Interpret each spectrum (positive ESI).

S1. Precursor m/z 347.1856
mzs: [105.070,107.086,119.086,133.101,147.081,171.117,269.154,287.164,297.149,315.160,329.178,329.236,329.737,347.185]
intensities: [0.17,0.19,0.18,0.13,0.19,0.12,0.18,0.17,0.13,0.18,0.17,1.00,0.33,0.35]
ion: ["C8H9+","C8H11+","C9H11+",null,"C10H11O+","C13H15+","C18H21O2+ (loss of C2H6O3)","C18H23O3+ (loss of C2H4O2)","C19H21O3+ (loss of CH6O2)","C19H23O4+ (loss of CH4O)",null,null,null,"C20H27O5+ precursor"]
Interpretation: Composition C20H27O5+; not identified further. Eluted at 9.0 min.

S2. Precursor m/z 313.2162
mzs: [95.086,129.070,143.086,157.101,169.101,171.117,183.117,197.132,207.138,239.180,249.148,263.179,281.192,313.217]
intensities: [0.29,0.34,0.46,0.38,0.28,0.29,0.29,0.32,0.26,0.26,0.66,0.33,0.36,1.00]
ion: ["C7H11+","C10H9+","C11H11+","C12H13+","C13H13+","C13H15+","C14H15+","C15H17+","C13H19O2+","C18H23+ (loss of C3H6O2)",null,"C20H23+ (loss of CH6O2)",null,"C21H29O2+ precursor"]
Interpretation: Composition C21H29O2+; not identified further. Eluted at 10.4 min.

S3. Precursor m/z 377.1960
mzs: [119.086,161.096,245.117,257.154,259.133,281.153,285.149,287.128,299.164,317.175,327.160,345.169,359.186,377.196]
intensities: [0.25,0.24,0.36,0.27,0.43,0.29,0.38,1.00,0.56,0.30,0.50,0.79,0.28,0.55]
ion: ["C9H11+","C11H13O+","C15H17O3+","C17H21O2+","C16H19O3+",null,"C18H21O3+ (loss of C3H8O3)","C17H19O4+ (loss of C4H10O2)","C19H23O3+ (loss of C2H6O3)","C19H25O4+ (loss of C2H4O2)","C20H23O4+ (loss of CH6O2)",null,"C21H27O5+ (loss of H2O)","C21H29O6+ precursor"]
Interpretation: Likely formula C21H28O6 ([M+H]+, ion C21H29O6+). Eluted at 9.1 min.

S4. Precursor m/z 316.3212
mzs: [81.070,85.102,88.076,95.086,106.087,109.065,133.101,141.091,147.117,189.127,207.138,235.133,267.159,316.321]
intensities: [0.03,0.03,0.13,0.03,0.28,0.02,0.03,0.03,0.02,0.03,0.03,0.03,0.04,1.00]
ion: ["C6H9+","C6H13+","C4H10NO+","C7H11+","C4H12NO2+",null,null,null,null,null,null,null,null,"C19H42NO2+ precursor"]
Interpretation: Tentative composition C19H42NO2+. Eluted at 9.8 min.
Ranked candidates for C19H38O2 [M+NH4]+: FA 19:0, CCCCCCCCCCCCCCCCCCC(=O)O 0.30; Methyl stearate, CCCCCCCCCCCCCCCCCC(=O)OC 0.12; none of these 0.58

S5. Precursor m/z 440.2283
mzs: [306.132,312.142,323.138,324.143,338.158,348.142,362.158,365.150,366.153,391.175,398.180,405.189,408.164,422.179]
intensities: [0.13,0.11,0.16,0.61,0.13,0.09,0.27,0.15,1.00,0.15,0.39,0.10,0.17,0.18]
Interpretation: Composition C22H34NO8+; not identified further. A better scan would help confirm this. Eluted at 8.5 min.

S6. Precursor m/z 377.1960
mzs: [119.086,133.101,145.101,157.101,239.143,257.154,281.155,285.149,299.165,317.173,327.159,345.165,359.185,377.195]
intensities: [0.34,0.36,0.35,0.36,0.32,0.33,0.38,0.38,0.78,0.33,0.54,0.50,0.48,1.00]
ion: ["C9H11+",null,null,"C12H13+","C17H19O+","C17H21O2+","C19H21O2+ (loss of C2H8O4)","C18H21O3+ (loss of C3H8O3)","C19H23O3+ (loss of C2H6O3)",null,"C20H23O4+ (loss of CH6O2)",null,"C21H27O5+ (loss of H2O)","C21H29O6+ precursor"]
Interpretation: Likely formula C21H28O6 ([M+H]+, ion C21H29O6+). Class: Prenol lipids. Eluted at 9.0 min.

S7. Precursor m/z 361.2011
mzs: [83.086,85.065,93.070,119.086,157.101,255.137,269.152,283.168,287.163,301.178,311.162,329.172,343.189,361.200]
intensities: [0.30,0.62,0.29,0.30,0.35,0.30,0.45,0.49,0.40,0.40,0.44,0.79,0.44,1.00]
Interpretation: Fragments with one fitting formula: 157.101 C12H13+, 119.086 C9H11+, 93.070 C7H9+, 85.065 C5H9O+, 83.086 C6H11+. Eluted at 9.2 min.

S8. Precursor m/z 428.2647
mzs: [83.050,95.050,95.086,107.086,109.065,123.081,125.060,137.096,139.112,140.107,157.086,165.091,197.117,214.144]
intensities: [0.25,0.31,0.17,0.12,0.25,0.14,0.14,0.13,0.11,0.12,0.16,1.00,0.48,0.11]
ion: ["C5H7O+","C6H7O+","C7H11+","C8H11+","C7H9O+","C8H11O+","C7H9O2+","C9H13O+","C9H15O+","C8H14NO+","C8H13O3+","C10H13O2+","C11H17O3+","C11H20NO3+"]
Interpretation: Likely formula C22H37NO7 ([M+H]+, ion C22H38NO7+). Eluted at 8.5 min.

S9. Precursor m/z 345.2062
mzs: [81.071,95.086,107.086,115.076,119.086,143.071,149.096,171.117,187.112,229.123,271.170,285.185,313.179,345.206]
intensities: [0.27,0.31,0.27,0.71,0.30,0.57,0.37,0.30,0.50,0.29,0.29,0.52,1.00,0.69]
ion: ["C6H9+","C7H11+","C8H11+","C6H11O2+","C9H11+","C7H11O3+","C10H13O+","C13H15+","C13H15O+","C15H17O2+","C18H23O2+ (loss of C3H6O2)","C19H25O2+ (loss of C2H4O2)",null,"C21H29O4+ precursor"]
Interpretation: Composition C21H29O4+; not identified further. Eluted at 10.5 min.

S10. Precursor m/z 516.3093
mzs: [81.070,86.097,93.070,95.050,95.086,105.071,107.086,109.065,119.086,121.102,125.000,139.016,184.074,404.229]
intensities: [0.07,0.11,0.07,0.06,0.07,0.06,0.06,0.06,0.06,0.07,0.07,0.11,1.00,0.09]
ion: ["C6H9+","C5H12N+","C7H9+","C6H7O+","C7H11+","C8H9+","C8H11+","C7H9O+","C9H11+","C9H13+","C2H6O4P+","C3H8O4P+","C5H15NO4P+",null]
Interpretation: Tentatively the lipid LPC 18:4 (C26H46NO7P, [M+H]+). A better scan would help confirm this. Eluted at 9.4 min.

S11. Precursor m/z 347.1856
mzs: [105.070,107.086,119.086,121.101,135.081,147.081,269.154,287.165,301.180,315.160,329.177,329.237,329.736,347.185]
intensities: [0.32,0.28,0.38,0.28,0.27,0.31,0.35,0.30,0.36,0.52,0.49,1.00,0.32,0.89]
ion: ["C8H9+","C8H11+","C9H11+","C9H13+","C9H11O+","C10H11O+","C18H21O2+ (loss of C2H6O3)","C18H23O3+ (loss of C2H4O2)","C19H25O3+ (loss of CH2O2)","C19H23O4+ (loss of CH4O)","C20H25O4+ (loss of H2O)",null,null,"C20H27O5+ precursor"]
Interpretation: Composition C20H27O5+; not identified further. Eluted at 8.8 min.

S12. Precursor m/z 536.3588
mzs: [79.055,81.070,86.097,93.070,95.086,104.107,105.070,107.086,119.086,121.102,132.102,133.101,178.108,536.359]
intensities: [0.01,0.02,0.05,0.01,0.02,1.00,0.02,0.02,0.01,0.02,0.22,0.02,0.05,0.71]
ion: [null,null,"C5H12N+",null,null,"C5H14NO+",null,null,null,null,"C6H14NO2+",null,"C7H16NO4+","C30H50NO7+ precursor"]
Interpretation: Composition C30H50NO7+; not identified further. A better scan would help confirm this. Eluted at 9.8 min.

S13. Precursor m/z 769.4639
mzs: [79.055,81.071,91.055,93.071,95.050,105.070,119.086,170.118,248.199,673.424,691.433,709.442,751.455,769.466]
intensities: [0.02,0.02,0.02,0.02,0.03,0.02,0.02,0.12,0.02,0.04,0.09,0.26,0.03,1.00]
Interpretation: Losses from the precursor: H2O to 751.455. Fragments with one fitting formula: 170.118 C9H16NO2+, 119.086 C9H11+, 105.070 C8H9+, 95.050 C6H7O+, 93.071 C7H9+, 91.055 C7H7+, 79.055 C6H7+. Eluted at 9.3 min.

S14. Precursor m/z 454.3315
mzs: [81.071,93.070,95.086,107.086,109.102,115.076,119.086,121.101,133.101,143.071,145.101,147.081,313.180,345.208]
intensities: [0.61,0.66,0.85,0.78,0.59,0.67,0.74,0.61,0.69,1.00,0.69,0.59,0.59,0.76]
ion: ["C6H9+","C7H9+","C7H11+","C8H11+","C8H13+","C6H11O2+","C9H11+","C9H13+",null,"C7H11O3+",null,"C10H11O+","C20H25O3+",null]
Interpretation: Likely formula C29H40O3 ([M+NH4]+, ion C29H44NO3+). Eluted at 10.4 min.

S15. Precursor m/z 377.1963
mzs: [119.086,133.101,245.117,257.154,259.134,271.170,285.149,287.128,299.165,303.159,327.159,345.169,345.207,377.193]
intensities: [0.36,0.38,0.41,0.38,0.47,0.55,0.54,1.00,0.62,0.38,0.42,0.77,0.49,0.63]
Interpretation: Fragments with one fitting formula: 119.086 C9H11+. Eluted at 9.4 min.

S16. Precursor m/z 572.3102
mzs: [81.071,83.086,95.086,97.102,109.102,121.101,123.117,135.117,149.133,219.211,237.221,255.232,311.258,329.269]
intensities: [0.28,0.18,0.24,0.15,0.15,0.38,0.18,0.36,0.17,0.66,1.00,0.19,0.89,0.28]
ion: ["C6H9+","C6H11+","C7H11+","C7H13+","C8H13+","C9H13+","C9H15+","C10H15+","C11H17+","C16H27+","C16H29O+","C16H31O2+","C19H35O3+","C19H37O4+"]
Interpretation: Likely the lipid SQMG 16:1 (C25H46O11S, [M+NH4]+). Eluted at 9.9 min.

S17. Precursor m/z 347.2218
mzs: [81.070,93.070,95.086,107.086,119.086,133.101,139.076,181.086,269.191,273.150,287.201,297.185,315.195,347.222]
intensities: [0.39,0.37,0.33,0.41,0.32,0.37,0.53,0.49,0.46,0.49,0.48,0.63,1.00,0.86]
ion: ["C6H9+","C7H9+","C7H11+","C8H11+","C9H11+",null,"C8H11O2+","C10H13O3+","C19H25O+ (loss of C2H6O3)","C17H21O3+ (loss of C4H10O)","C19H27O2+ (loss of C2H4O2)","C20H25O2+ (loss of CH6O2)",null,"C21H31O4+ precursor"]
Interpretation: Composition C21H31O4+; not identified further. Eluted at 10.4 min.

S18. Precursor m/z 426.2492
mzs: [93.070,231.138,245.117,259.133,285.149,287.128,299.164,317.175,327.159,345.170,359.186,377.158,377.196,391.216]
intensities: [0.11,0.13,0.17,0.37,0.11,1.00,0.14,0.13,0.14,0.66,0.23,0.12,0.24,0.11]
ion: ["C7H9+","C15H19O2+",null,null,null,null,"C19H23O3+","C19H25O4+","C20H23O4+ (loss of C2H13NO3)","C20H25O5+ (loss of C2H11NO2)","C21H27O5+ (loss of CH9NO2)",null,"C21H29O6+ (loss of CH7NO)",null]
Interpretation: Likely formula C22H32O7 ([M+NH4]+, ion C22H36NO7+). Eluted at 9.3 min.

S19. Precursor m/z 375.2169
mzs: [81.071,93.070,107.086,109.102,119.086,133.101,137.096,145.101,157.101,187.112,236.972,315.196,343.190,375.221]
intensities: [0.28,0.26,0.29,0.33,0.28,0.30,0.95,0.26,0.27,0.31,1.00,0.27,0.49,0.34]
ion: ["C6H9+","C7H9+","C8H11+","C8H13+","C9H11+",null,"C9H13O+",null,"C12H13+","C13H15O+",null,"C20H27O3+ (loss of C2H4O2)",null,"C22H31O5+ precursor"]
Interpretation: Composition C22H31O5+; not identified further. Eluted at 10.3 min.

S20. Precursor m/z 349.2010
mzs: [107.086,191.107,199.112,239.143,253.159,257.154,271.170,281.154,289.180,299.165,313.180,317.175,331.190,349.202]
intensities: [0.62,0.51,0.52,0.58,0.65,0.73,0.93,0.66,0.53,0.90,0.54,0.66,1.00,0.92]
ion: ["C8H11+","C12H15O2+","C14H15O+","C17H19O+","C18H21O+ (loss of C2H8O4)","C17H21O2+ (loss of C3H8O3)","C18H23O2+ (loss of C2H6O3)","C19H21O2+ (loss of CH8O3)","C18H25O3+ (loss of C2H4O2)","C19H23O3+ (loss of CH6O2)","C20H25O3+ (loss of 2 H2O)","C19H25O4+ (loss of CH4O)",null,"C20H29O5+ precursor"]
Interpretation: Likely formula C20H28O5 ([M+H]+, ion C20H29O5+). Eluted at 9.2 min.

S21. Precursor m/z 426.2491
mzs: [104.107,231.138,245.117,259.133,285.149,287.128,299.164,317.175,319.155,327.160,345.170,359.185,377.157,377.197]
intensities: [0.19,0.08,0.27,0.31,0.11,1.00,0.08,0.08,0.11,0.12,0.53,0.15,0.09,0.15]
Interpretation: Likely formula C22H32O7 ([M+NH4]+, ion C22H36NO7+). Some main peaks are unassigned, so the spectrum may be mixed. Eluted at 9.1 min.

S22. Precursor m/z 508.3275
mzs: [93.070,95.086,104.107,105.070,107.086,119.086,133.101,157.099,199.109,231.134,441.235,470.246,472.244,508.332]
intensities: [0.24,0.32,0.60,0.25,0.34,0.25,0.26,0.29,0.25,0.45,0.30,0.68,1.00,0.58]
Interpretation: Fragments with one fitting formula: 119.086 C9H11+, 107.086 C8H11+, 105.070 C8H9+, 104.107 C5H14NO+, 95.086 C7H11+, 93.070 C7H9+. Possible markers: 104.107 (choline). Eluted at 9.6 min.

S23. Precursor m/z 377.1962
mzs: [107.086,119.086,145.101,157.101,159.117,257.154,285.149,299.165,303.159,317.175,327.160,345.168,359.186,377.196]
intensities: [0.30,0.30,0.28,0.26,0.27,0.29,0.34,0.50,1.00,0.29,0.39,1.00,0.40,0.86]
ion: ["C8H11+","C9H11+",null,"C12H13+","C12H15+","C17H21O2+","C18H21O3+ (loss of C3H8O3)","C19H23O3+ (loss of C2H6O3)","C18H23O4+ (loss of C3H6O2)","C19H25O4+ (loss of C2H4O2)","C20H23O4+ (loss of CH6O2)",null,"C21H27O5+ (loss of H2O)","C21H29O6+ precursor"]
Interpretation: Likely formula C21H28O6 ([M+H]+, ion C21H29O6+). Eluted at 8.5 min.

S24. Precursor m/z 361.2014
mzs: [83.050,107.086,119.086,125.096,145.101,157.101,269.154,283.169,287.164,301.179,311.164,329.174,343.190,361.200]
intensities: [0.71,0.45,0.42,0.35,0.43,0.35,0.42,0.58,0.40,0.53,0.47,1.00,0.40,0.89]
ion: ["C5H7O+","C8H11+","C9H11+","C8H13O+",null,"C12H13+","C18H21O2+ (loss of C3H8O3)",null,null,null,null,null,null,"C21H29O5+ precursor"]
Interpretation: Composition C21H29O5+; not identified further. Eluted at 9.8 min.

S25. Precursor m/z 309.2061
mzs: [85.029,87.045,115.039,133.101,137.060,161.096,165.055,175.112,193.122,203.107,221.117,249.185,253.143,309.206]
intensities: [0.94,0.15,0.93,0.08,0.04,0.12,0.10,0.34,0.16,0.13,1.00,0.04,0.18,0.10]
ion: ["C4H5O2+","C4H7O2+","C5H7O3+",null,"C8H9O2+","C11H13O+","C9H9O3+","C12H15O+","C12H17O2+",null,"C13H17O3+ (loss of C5H12O)",null,null,"C18H29O4+ precursor"]
Interpretation: Likely formula C18H28O4 ([M+H]+, ion C18H29O4+). Eluted at 10.3 min.

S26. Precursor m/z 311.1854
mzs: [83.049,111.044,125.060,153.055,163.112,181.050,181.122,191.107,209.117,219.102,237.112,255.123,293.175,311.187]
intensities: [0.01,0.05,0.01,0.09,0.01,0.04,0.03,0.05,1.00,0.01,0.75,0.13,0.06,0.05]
ion: [null,"C6H7O2+",null,"C8H9O3+",null,"C9H9O4+",null,"C12H15O2+","C12H17O3+",null,"C13H17O4+ (loss of C4H10O)","C13H19O5+ (loss of C4H8)","C17H25O4+ (loss of H2O)","C17H27O5+ precursor"]
Interpretation: Likely formula C17H26O5 ([M+H]+, ion C17H27O5+). Eluted at 9.2 min.

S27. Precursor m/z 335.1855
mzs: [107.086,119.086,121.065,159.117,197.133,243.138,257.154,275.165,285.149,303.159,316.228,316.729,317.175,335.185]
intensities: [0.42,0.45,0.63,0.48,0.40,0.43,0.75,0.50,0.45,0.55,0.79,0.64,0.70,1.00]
ion: ["C8H11+","C9H11+","C8H9O+","C12H15+","C15H17+","C16H19O2+ (loss of C3H8O3)","C17H21O2+ (loss of C2H6O3)","C17H23O3+ (loss of C2H4O2)","C18H21O3+ (loss of CH6O2)","C18H23O4+ (loss of CH4O)",null,null,"C19H25O4+ (loss of H2O)","C19H27O5+ precursor"]
Interpretation: Composition C19H27O5+; not identified further. Eluted at 8.5 min.

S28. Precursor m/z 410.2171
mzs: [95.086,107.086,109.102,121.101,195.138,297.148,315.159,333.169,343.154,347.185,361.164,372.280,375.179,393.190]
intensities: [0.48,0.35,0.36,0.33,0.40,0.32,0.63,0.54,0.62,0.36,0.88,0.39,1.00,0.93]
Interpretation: Likely formula C21H28O7 ([M+NH4]+, ion C21H32NO7+). Eluted at 8.6 min.

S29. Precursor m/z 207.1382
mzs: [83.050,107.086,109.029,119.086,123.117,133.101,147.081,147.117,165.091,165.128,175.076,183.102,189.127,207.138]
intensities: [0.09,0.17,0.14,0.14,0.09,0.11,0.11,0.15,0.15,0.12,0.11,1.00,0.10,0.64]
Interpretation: Composition C13H19O2+; not identified further. Eluted at 8.6 min.

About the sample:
Source given for the study: environmental samples
Acquired on: Q Exactive
Study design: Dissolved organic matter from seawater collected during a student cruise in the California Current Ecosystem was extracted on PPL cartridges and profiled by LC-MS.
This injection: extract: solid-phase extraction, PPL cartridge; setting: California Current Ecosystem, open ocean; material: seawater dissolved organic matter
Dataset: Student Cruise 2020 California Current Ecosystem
